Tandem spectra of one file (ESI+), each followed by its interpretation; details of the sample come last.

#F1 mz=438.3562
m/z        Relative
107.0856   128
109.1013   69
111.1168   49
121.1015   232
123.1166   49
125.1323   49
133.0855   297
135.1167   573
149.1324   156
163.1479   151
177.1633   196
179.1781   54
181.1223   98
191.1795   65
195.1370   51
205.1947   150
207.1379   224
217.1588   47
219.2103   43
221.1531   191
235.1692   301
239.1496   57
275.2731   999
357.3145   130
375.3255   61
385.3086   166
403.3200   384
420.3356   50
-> Low-mass fragments fit 163.1479 C12H19+, 149.1324 C11H17+, 135.1167 C10H15+, 133.0855 C6H13O3+, 121.1015 C9H13+, 109.1013 C8H13+, 107.0856 C8H11+. Often a marker: 133.0855 (polyethylene glycol unit); isomers are possible. RT = 6.7 min

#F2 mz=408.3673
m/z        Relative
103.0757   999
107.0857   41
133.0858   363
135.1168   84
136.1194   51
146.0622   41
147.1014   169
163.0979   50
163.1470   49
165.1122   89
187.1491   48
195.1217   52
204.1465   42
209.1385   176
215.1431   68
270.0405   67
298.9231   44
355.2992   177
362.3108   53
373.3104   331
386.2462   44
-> Low-mass fragments fit 165.1122 C7H17O4+, 163.0979 C8H11N4+, 147.1014 C7H15O3+, 135.1168 C10H15+, 133.0858 C6H13O3+, 103.0757 C5H11O2+. Often a marker: 133.0858 (polyethylene glycol unit); isomers are possible. RT = 6.8 min

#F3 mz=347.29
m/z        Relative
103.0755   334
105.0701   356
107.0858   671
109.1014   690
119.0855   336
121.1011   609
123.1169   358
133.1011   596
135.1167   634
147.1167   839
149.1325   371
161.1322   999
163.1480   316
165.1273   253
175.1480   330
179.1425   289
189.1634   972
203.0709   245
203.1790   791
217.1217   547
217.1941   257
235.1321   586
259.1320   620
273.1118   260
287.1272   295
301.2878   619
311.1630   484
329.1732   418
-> Low-mass fragments fit 147.1167 C11H15+, 135.1167 C10H15+, 133.1011 C10H13+, 123.1169 C9H15+, 121.1011 C9H13+, 119.0855 C9H11+, 109.1014 C8H13+, 107.0858 C8H11+, 105.0701 C8H9+, 103.0755 C5H11O2+. RT = 6.8 min

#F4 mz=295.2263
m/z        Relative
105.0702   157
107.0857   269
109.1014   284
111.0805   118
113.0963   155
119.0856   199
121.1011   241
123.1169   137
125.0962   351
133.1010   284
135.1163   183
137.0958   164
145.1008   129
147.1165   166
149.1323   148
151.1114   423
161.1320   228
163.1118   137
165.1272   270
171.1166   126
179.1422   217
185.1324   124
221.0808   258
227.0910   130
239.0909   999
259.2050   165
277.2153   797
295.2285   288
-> Low-mass fragments fit 165.1272 C11H17O+, 163.1118 C11H15O+, 161.1320 C12H17+, 151.1114 C10H15O+, 149.1323 C11H17+, 147.1165 C11H15+, 137.0958 C9H13O+, 135.1163 C10H15+, 133.1010 C10H13+, 125.0962 C8H13O+, 123.1169 C9H15+, 121.1011 C9H13+, 119.0856 C9H11+, 113.0963 C7H13O+, 111.0805 C7H11O+, 109.1014 C8H13+, 107.0857 C8H11+, 105.0702 C8H9+. RT = 6.8 min

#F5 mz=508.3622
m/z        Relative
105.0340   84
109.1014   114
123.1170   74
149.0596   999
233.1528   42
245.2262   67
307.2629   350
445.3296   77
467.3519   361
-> Low-mass fragments fit 123.1170 C9H15+, 109.1014 C8H13+. RT = 6.8 min

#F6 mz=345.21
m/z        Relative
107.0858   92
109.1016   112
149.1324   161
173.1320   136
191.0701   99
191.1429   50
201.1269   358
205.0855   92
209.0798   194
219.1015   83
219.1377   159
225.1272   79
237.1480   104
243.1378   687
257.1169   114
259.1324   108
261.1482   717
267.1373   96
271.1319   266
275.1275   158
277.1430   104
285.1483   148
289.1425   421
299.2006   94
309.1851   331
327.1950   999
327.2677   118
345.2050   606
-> Probably not a sample metabolite as such: calcium adduct ion, CaC17H36NOCl+. RT = 6.8 min

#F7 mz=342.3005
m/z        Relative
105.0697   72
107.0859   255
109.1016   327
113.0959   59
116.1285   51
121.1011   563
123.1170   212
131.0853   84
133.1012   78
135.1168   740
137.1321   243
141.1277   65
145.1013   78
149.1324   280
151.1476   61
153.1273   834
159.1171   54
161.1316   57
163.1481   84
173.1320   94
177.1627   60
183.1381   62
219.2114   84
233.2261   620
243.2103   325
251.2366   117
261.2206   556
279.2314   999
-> Low-mass fragments fit 153.1273 C10H17O+, 151.1476 C11H19+, 141.1277 C9H17O+, 137.1321 C10H17+, 135.1168 C10H15+, 133.1012 C10H13+, 131.0853 C10H11+, 123.1170 C9H15+, 121.1011 C9H13+, 113.0959 C7H13O+, 109.1016 C8H13+, 107.0859 C8H11+, 105.0697 C8H9+. RT = 6.9 min

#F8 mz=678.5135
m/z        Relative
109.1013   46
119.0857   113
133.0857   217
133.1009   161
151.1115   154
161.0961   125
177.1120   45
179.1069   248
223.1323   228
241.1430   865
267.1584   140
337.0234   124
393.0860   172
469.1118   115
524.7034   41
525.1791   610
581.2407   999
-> Low-mass fragments fit 151.1115 C10H15O+, 133.1009 C10H13+, 133.0857 C6H13O3+, 119.0857 C9H11+. Often a marker: 133.0857 (polyethylene glycol unit); isomers are possible. RT = 6.9 min

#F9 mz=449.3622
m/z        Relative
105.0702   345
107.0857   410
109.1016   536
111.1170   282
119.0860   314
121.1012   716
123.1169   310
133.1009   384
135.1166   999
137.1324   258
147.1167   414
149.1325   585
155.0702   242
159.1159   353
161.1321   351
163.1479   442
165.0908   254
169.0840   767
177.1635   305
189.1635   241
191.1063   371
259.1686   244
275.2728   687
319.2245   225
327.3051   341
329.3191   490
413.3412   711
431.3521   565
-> Low-mass fragments fit 163.1479 C12H19+, 161.1321 C12H17+, 155.0702 C8H11O3+, 149.1325 C11H17+, 147.1167 C11H15+, 137.1324 C10H17+, 135.1166 C10H15+, 133.1009 C10H13+, 123.1169 C9H15+, 121.1012 C9H13+, 119.0860 C9H11+, 111.1170 C8H15+, 109.1016 C8H13+, 107.0857 C8H11+, 105.0702 C8H9+. RT = 6.9 min

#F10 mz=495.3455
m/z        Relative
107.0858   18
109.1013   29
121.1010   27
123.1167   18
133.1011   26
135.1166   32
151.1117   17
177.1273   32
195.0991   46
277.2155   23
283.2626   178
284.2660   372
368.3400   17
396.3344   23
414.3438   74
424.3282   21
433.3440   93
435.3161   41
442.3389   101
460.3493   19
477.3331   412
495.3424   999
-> Low-mass fragments fit 135.1166 C10H15+, 133.1011 C10H13+, 121.1010 C9H13+, 109.1013 C8H13+. RT = 6.9 min

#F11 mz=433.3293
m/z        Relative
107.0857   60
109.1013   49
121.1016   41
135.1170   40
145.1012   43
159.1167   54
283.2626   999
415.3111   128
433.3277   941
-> Low-mass fragments fit 159.1167 C12H15+, 107.0857 C8H11+. RT = 7.0 min

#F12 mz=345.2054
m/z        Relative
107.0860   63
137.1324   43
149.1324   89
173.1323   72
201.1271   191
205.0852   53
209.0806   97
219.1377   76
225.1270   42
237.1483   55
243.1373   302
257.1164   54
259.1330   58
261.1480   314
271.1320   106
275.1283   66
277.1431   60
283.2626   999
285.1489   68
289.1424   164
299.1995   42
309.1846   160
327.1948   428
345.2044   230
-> Low-mass fragments fit 173.1323 C13H17+, 149.1324 C11H17+, 107.0860 C8H11+. RT = 7.0 min

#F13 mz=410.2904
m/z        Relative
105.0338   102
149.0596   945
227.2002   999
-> Unknown. RT = 7.0 min

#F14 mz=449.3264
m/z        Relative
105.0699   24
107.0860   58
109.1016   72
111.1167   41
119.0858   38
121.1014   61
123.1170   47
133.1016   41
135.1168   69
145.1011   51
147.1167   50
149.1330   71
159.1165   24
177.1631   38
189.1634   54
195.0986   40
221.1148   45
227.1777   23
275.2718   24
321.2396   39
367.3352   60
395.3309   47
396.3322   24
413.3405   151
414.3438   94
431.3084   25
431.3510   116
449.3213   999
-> Low-mass fragments fit 159.1165 C12H15+, 149.1330 C11H17+, 147.1167 C11H15+, 145.1011 C11H13+, 135.1168 C10H15+, 133.1016 C10H13+, 123.1170 C9H15+, 121.1014 C9H13+, 119.0858 C9H11+, 111.1167 C8H15+, 109.1016 C8H13+, 107.0860 C8H11+, 105.0699 C8H9+. RT = 7.0 min

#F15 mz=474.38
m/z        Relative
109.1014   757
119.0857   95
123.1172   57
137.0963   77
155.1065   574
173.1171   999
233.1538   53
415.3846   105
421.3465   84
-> Low-mass fragments fit 173.1171 C9H17O3+, 155.1065 C9H15O2+, 137.0963 C9H13O+, 123.1172 C9H15+, 119.0857 C9H11+, 109.1014 C8H13+. RT = 7.1 min

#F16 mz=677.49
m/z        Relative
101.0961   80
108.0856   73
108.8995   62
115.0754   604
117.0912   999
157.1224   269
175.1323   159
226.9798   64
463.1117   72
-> Low-mass fragments fit 157.1224 C9H17O2+, 117.0912 C6H13O2+, 115.0754 C6H11O2+, 101.0961 C6H13O+. RT = 7.3 min

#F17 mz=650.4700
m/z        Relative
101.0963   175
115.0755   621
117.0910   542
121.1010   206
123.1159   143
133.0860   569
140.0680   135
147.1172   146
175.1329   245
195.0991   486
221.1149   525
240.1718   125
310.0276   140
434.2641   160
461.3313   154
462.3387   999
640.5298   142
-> Low-mass fragments fit 147.1172 C11H15+, 133.0860 C6H13O3+, 121.1010 C9H13+, 117.0910 C6H13O2+, 115.0755 C6H11O2+, 101.0963 C6H13O+. Often a marker: 133.0860 (polyethylene glycol unit); isomers are possible. RT = 7.3 min

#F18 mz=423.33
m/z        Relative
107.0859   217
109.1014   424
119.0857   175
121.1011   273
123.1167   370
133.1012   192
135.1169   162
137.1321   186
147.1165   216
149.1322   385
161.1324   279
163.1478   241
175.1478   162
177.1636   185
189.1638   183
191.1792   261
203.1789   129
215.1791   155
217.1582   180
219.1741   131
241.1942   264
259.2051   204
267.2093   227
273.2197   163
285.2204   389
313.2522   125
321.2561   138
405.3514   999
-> Low-mass fragments fit 163.1478 C12H19+, 161.1324 C12H17+, 149.1322 C11H17+, 147.1165 C11H15+, 137.1321 C10H17+, 135.1169 C10H15+, 133.1012 C10H13+, 123.1167 C9H15+, 121.1011 C9H13+, 119.0857 C9H11+, 109.1014 C8H13+, 107.0859 C8H11+. RT = 7.4 min

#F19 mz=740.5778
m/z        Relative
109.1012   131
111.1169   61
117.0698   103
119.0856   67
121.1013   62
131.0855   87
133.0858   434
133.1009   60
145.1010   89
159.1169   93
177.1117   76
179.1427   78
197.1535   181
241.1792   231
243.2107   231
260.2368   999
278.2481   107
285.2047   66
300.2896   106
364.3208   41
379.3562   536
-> Low-mass fragments fit 159.1169 C12H15+, 145.1010 C11H13+, 133.1009 C10H13+, 133.0858 C6H13O3+, 131.0855 C10H11+, 121.1013 C9H13+, 119.0856 C9H11+, 117.0698 C9H9+, 111.1169 C8H15+, 109.1012 C8H13+. Often a marker: 133.0858 (polyethylene glycol unit); isomers are possible. RT = 7.4 min

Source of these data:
Listed for the study as a whole: Homo sapiens, Felis catus
Mass spectrometer: qExactive
This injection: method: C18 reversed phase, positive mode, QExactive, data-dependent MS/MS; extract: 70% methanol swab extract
Title: Fermentation Festival Samples GNPS
Keywords: Fermentation
Accession: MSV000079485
